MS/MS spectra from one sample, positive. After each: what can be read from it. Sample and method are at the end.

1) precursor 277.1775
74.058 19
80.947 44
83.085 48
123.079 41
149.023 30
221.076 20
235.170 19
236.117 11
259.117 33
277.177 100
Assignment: Likely 6-Acetoxydihydrotheaspirane, CC(=O)OC1(C)CCCC(C)(C)C12CCC(C)O2 (C15H26O3, [M+Na]+). It comes off at 17.0 min.

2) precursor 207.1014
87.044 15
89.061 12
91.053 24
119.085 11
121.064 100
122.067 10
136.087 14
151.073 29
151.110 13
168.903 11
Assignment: Likely formula C12H14O3 ([M+H]+, ion C12H15O3+). Estimated probability 0.80. It comes off at 17.0 min.
Fragment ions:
87.044 C4H7O2+
119.085 C9H11+
121.064 C8H9O+
136.087 C9H12O+•

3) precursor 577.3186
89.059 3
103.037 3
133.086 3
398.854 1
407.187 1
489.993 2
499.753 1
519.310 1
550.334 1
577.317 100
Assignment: Tentative composition C26H50NaO12+. The call may need more than this one scan. It comes off at 18.1 min.

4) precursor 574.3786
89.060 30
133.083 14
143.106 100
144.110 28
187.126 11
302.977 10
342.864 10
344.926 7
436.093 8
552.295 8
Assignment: Tentative composition C26H56NO12+. Estimated probability 0.85. It comes off at 16.8 min.
Fragment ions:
89.060 C4H9O2+
143.106 C8H15O2+

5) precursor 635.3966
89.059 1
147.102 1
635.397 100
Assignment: [M+Na]+ of C30H60O12; best candidate, uncertain: CCCCCCCCCC(=O)OCCOCCOCCOCCOCCOCCOCCOCCOCCOCCO. Likely class: Fatty Acyls. This ion alone may not settle the call. Estimated probability 0.70. It comes off at 19.4 min.
Fragment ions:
89.059 C4H9O2+
635.397 C30H60NaO12+ precursor

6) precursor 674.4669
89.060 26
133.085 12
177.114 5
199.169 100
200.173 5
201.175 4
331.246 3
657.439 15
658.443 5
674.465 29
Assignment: Likely CCCCCCCCCC(=O)OCCOCCOCCOCCOCCOCCOCCOCCOCCOCCOCCO (C32H64O13, [M+NH4]+). Likely class: Fatty Acyls. Estimated probability 0.75. It comes off at 19.5 min.
Chance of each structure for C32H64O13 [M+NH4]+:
CCCCCCCCCC(=O)OCCOCCOCCOCCOCCOCCOCCOCCOCCOCCOCCO 0.75
other 0.25
Fragment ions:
89.060 C4H9O2+ (*CCOCCO)
133.085 C6H13O3+ (*CCOCCOCCO)
199.169 C12H23O2+ (*CCOC(=O)CCCCCCCCC)
657.439 C32H65O13+
674.465 C32H68NO13+ precursor

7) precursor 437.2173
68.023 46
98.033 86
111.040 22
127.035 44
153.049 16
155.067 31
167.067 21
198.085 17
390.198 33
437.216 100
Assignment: Fragments with one fitting formula: 68.023 C2H2N3+. It comes off at 17.3 min.

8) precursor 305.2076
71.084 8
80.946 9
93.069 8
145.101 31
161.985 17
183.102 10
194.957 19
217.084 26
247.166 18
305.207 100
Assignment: Fragments with one fitting formula: 93.069 C7H9+. It comes off at 17.2 min.

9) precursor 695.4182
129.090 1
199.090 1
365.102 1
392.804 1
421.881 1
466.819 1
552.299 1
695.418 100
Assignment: The ion is C32H64NaO14+. This ion alone may not settle the call. It comes off at 18.3 min.

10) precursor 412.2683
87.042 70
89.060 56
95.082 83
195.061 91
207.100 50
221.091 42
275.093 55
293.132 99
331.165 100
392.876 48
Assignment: Tentative composition C22H38NO6+. This scan alone may not settle the call. Much of the strong signal is not assigned to this ion. It comes off at 17.0 min.

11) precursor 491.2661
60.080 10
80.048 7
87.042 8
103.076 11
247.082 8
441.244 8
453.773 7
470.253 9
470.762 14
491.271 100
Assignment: Fragments with one fitting formula: 80.048 C5H6N+, 60.080 C3H10N+. It comes off at 18.1 min.

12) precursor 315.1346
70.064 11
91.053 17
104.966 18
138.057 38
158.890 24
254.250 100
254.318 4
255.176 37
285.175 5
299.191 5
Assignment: Fragments with one fitting formula: 91.053 C7H7+, 70.064 C4H8N+. It comes off at 19.0 min.

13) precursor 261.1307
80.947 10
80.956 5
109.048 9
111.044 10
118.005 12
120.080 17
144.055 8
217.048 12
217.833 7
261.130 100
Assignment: Fragments with one fitting formula: 120.080 C8H10N+. It comes off at 19.4 min.

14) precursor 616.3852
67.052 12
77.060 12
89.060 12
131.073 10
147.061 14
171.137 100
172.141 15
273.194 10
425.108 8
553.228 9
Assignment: Fragments with one fitting formula: 77.060 C3H9O2+. It comes off at 18.2 min.

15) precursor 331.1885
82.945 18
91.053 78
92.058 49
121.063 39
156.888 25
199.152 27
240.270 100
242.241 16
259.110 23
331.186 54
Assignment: Fragments with one fitting formula: 91.053 C7H7+. It comes off at 18.9 min.

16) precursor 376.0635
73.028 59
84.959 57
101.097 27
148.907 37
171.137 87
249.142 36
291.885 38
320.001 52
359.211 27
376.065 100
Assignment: Losses from the precursor: C4H8 to 320.001. Fragments with one fitting formula: 101.097 C6H13O+, 73.028 C3H5O2+. It comes off at 18.6 min.

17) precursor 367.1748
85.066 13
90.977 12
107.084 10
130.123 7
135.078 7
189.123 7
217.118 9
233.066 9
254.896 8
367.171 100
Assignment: Fragments with one fitting formula: 130.123 C7H16NO+. It comes off at 17.4 min.

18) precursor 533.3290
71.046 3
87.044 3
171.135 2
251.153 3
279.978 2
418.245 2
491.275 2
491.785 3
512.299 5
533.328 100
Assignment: Fragments with one fitting formula: 87.044 C4H7O2+. It comes off at 18.8 min.

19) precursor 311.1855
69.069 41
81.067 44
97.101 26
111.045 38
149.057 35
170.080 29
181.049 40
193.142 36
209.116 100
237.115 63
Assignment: Fragments with one fitting formula: 111.045 C6H7O2+, 97.101 C7H13+, 69.069 C5H9+. It comes off at 17.6 min.

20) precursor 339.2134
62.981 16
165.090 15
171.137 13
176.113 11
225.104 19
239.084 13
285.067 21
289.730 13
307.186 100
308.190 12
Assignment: Losses from the precursor: CH4O to 307.186. It comes off at 17.8 min.

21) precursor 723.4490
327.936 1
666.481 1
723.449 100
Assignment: The ion is C34H68NaO14+. This ion alone may not settle the call. It comes off at 19.5 min.

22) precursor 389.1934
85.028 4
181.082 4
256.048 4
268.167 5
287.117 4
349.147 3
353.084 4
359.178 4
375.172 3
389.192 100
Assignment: Tentative composition C20H30NaO6+. It comes off at 17.3 min.

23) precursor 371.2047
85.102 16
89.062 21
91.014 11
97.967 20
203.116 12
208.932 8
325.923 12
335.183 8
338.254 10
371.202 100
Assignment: Losses from the precursor: 2 H2O to 335.183. Fragments with one fitting formula: 85.102 C6H13+. It comes off at 18.5 min.

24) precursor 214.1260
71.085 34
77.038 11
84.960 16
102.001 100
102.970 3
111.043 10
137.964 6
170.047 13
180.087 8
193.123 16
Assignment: Likely Octhilinone, CCCCCCCCn1sccc1=O (C11H19NOS, [M+H]+). Estimated probability 0.84. It comes off at 17.7 min.
Chance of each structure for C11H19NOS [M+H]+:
Octhilinone, CCCCCCCCn1sccc1=O 0.84
other 0.16
Fragment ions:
71.085 C5H11+ (*CCCCC)
77.038 C6H5+
102.001 C3H4NOS+

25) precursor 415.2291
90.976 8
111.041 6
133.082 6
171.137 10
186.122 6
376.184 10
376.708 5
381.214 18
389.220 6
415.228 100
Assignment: Unknown. It comes off at 18.5 min.

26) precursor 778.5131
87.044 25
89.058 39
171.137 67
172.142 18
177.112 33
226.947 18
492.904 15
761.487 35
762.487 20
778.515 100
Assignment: Losses from the precursor: NH3 to 761.487. Fragments with one fitting formula: 87.044 C4H7O2+. It comes off at 18.6 min.

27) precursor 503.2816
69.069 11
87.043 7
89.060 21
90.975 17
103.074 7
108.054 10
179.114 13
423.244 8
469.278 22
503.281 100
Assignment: Fragments with one fitting formula: 108.054 C5H6N3+, 89.060 C4H9O2+, 87.043 C4H7O2+, 69.069 C5H9+. It comes off at 18.6 min.

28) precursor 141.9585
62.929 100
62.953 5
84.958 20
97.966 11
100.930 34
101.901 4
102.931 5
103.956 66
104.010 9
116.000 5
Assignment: Reads as inorganic or metal-containing ion. Estimated probability 0.80. It comes off at 18.8 min.

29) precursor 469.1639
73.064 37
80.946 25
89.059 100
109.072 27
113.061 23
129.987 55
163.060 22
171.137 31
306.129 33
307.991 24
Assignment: Fragments with one fitting formula: 89.059 C4H9O2+. It comes off at 18.3 min.

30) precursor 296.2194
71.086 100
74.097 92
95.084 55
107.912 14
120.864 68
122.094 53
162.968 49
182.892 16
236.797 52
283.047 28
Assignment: Fragments with one fitting formula: 74.097 C4H12N+, 71.086 C5H11+. It comes off at 19.2 min.

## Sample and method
Organism: Homo sapiens
Mass spectrometer: 6540 Q-TOF LC/MS
Study design: Human MAIT cells from healthy donors were stimulated for 16 h with cytokines (IL-12/IL-18), anti-CD3/CD28 antibodies or both, and compared with unstimulated cells. The study asks how TCR-dependent and TCR-independent stimulation change the intracellular metabolome.
Treatment: anti-CD3/CD28 antibodies
Material: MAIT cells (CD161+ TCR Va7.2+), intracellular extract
Time: 16 h
Dataset: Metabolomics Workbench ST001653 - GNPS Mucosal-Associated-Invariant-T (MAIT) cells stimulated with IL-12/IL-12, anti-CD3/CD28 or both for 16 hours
